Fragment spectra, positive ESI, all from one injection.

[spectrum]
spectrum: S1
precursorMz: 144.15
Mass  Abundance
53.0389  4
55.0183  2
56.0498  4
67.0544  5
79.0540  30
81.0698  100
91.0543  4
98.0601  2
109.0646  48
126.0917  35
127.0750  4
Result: No annotation. Elutes at 1059 s.

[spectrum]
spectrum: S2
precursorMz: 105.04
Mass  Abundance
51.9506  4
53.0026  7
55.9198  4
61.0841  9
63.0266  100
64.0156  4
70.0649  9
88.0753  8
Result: Unassigned. Elutes at 1059 s.

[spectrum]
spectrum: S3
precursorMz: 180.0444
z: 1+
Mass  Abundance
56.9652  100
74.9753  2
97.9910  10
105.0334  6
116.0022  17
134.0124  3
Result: Likely calcium adduct ion: CaC6H10N3O+. Estimated probability 0.90. Elutes at 1065 s.

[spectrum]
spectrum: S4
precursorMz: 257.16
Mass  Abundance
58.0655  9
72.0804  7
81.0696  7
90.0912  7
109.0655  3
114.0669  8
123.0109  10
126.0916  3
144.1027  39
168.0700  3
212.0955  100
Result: Low-mass fragments fit 90.0912 C4H12NO+, 72.0804 C4H10N+, 58.0655 C3H8N+. Elutes at 1065 s.

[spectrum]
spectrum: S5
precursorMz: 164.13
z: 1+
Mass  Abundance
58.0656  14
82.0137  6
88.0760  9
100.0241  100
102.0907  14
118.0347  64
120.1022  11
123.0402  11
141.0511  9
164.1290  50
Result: Low-mass fragments fit 120.1022 C5H14NO2+, 88.0760 C4H10NO+, 58.0656 C3H8N+. Elutes at 1066 s.

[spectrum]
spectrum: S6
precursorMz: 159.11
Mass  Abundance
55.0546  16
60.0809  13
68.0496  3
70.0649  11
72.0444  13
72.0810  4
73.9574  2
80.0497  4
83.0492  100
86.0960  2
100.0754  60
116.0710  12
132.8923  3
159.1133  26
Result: Low-mass fragments fit 60.0809 C3H10N+. Elutes at 1068 s.

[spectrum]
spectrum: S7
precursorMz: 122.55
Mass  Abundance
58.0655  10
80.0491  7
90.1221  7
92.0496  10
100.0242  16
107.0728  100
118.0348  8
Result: No annotation. Elutes at 1070 s.

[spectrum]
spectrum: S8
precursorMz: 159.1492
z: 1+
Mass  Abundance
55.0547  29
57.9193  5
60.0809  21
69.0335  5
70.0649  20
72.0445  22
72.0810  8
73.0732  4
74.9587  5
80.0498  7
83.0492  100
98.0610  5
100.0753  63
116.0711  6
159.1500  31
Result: Low-mass fragments fit 100.0753 C5H10NO+, 72.0810 C4H10N+, 72.0445 C3H6NO+, 70.0649 C4H8N+, 60.0809 C3H10N+, 55.0547 C4H7+. Often a marker: 70.0649 (proline immonium); isomers are possible. Elutes at 1084 s.

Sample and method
Organism or sample type: Homo sapiens
Mass spectrometer: Q Exactive
Extract: chloroform/methanol/water (1:3:1)
Material: urine
Clinical group: resistant hypertension patients
Smoking: Smoker
Method: pHILIC, Q Exactive, positive mode MS/MS
Study: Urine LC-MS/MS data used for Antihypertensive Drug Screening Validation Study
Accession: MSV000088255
